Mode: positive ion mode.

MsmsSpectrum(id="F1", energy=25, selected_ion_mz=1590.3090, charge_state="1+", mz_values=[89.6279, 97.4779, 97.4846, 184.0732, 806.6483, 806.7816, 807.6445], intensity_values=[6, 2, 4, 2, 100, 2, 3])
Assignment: The ion is C92H178N2NaO16+. Another ion of the same compound would help confirm this. Some main peaks are unassigned, so the spectrum may be mixed. Elutes at 12.0 min.

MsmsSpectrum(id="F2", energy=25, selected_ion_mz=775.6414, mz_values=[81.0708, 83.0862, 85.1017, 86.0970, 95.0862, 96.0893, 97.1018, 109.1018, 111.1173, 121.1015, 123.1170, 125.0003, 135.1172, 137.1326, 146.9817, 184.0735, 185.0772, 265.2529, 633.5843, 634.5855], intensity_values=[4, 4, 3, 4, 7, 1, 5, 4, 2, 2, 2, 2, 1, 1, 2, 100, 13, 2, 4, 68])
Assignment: [M+H]+ of PC O-36:1, C44H88NO7P. What was isolated is the M+1 isotope of that ion. The spectrum may be mixed. Elutes at 12.0 min.

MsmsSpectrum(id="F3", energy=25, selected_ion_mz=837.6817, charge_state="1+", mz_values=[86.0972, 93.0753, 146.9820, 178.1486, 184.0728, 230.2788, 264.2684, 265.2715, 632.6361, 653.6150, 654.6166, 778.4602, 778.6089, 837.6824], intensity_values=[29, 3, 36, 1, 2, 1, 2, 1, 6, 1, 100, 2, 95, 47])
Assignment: The ion is C47H95N2NaO6P+. Elutes at 12.0 min.

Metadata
Organism: Homo sapiens
MS platform: Thermo Q Exactive Orbitrap
Sample metadata: strain: RCC4; material: renal cancer cells; medium: DMEM with 10% fetal bovine serum; extract: methanol-chloroform lipid extraction; method: positive ion mode; genotype: STBD1 knockdown (shSTBD1)
Study: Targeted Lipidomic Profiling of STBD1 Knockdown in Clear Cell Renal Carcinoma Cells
